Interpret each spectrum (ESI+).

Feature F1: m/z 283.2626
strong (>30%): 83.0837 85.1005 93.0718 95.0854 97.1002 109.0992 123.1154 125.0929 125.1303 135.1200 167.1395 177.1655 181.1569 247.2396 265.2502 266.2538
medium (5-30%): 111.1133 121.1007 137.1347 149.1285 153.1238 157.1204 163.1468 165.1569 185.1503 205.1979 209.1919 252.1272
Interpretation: Composition C18H35O2+; not identified further. This scan alone may not settle the call. Much of the strong signal is not assigned to this ion. tR 7.0 min.

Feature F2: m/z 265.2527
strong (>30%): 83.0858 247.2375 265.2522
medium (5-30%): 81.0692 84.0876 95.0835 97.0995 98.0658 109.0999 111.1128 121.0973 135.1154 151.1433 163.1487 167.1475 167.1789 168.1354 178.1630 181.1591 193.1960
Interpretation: Composition C18H33O+; not identified further. May be an in-source fragment. tR 7.0 min.

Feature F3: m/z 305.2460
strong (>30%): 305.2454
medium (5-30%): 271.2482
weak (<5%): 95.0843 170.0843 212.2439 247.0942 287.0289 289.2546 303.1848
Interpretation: Tentative composition C18H34NaO2+. This scan alone may not settle the call. tR 7.0 min.

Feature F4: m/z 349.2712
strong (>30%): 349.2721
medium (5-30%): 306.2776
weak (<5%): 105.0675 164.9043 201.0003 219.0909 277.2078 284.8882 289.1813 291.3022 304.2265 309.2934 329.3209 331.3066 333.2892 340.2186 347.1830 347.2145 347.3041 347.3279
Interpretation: Tentative composition C20H38NaO3+. This ion alone may not settle the call. tR 7.1 min.

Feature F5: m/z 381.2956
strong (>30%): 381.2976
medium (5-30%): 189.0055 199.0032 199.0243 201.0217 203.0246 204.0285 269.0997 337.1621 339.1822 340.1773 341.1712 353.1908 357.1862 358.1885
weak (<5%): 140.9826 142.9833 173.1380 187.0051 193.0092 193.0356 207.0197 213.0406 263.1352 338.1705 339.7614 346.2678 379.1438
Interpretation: Tentative composition C21H42NaO4+. This ion alone may not settle the call. tR 7.1 min.

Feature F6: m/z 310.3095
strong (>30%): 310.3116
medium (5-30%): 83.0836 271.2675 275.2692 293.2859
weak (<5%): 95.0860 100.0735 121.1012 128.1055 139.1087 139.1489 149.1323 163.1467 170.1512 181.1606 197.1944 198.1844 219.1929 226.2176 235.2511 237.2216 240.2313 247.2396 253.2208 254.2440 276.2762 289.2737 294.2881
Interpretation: Tentative composition C20H40NO+. This scan alone may not settle the call. tR 7.2 min.

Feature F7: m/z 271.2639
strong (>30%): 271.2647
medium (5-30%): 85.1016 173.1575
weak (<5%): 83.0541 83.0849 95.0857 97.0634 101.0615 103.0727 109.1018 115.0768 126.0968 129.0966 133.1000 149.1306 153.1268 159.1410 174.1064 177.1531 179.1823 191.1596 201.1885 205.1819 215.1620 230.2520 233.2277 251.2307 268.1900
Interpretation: Small ions: 85.1016 C6H13+, 83.0849 C6H11+. tR 7.2 min.

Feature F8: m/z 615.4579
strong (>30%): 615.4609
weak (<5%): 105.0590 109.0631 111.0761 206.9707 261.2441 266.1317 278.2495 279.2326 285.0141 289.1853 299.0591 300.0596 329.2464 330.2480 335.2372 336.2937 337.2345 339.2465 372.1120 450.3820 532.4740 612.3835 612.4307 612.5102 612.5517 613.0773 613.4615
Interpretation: Tentative composition C38H63O6+. This scan alone may not settle the call. tR 7.6 min.

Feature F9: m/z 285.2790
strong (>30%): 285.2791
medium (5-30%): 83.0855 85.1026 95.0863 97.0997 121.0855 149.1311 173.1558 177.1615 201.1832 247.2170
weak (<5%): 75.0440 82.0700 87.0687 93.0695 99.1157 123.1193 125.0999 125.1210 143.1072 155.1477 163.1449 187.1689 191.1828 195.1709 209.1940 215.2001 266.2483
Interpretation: Composition C18H37O2+; not identified further. tR 7.6 min.

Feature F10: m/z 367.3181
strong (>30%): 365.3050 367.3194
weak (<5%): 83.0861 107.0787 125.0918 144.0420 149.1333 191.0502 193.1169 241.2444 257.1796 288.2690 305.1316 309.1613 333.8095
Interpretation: Composition C21H44NaO3+; not identified further. This ion alone may not settle the call. tR 7.6 min.

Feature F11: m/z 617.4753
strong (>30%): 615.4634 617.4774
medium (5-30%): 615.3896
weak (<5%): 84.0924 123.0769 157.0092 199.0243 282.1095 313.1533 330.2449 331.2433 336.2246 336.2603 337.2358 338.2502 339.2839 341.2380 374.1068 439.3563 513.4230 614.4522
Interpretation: Tentative composition C36H66NaO6+. This scan alone may not settle the call. tR 7.6 min.

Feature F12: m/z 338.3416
strong (>30%): 338.3421 [precursor]
medium (5-30%): 97.1003 [C7H13+] 184.1695 [C11H22NO+] 212.2054 303.3059 321.3152 [C22H41O+ loss of NH3]
weak (<5%): 81.0656 83.0845 [C6H11+] 85.0990 95.0821 111.1154 [C8H15+] 114.0905 [C6H12NO+] 123.1152 135.1182 139.1099 142.1203 149.1344 163.1434 177.1652 193.1965 198.1837 [C12H24NO+] 226.2093 227.2213 268.2649 282.2752 296.3045 304.3060 322.3171
Interpretation: Tentatively the lipid FA 22:1 amide (C22H43NO, [M+H]+). This scan alone may not settle the call. tR 7.8 min.

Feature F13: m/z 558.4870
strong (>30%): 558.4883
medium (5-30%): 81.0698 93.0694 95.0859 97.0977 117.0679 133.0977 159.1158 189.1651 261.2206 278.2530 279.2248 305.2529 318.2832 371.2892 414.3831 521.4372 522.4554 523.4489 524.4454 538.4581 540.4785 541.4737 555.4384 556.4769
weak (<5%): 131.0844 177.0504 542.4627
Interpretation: Tentative composition C36H64NO3+. This scan alone may not settle the call. tR 8.3 min.

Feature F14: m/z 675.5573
strong (>30%): 357.2798 [C24H37O2+]
medium (5-30%): 121.1011 [C9H13+] 149.1302 163.1477 [C12H19+] 201.1644 [C15H21+] 265.2549 283.2616 [C18H35O2+] 311.2720 [C23H35+] 339.2663 [C24H35O+] 340.2694 358.2815
weak (<5%): 145.1012 [C11H13+] 147.1138
Interpretation: Likely formula C42H74O6 ([M+H]+, ion C42H75O6+). tR 8.5 min.
Structure candidates for C42H74O6 [M+H]+, most likely first: 8% CCCCCCC(O)CCCCCCCCCCC(=O)OC1CCC2(C)C(CCC3C2CC(O)C2(C)C(C(C)CCC(=O)O)CCC32)C1 (in silico); 6% CCCCCCC(O)CCCCCCCCCCC(=O)OC1CCC2(C)C(C1)CC(O)C1C2CCC2(C)C(C(C)CCC(=O)O)CCC12 (in silico); 86% none of these

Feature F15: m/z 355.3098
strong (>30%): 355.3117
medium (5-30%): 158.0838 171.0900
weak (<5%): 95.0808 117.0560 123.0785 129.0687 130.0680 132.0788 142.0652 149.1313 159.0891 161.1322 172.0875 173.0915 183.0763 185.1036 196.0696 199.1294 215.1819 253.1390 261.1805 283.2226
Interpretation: Composition C24H39N2+; not identified further. This scan alone may not settle the call. tR 8.5 min.

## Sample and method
Sample origin: Homo sapiens
MS platform: maXis
Extract: methanol-water (1:1)
Clinical group: healthy
Method: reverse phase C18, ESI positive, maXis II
Material: feces
Data set: twin study
Keywords: fecal, NAFLD, twins
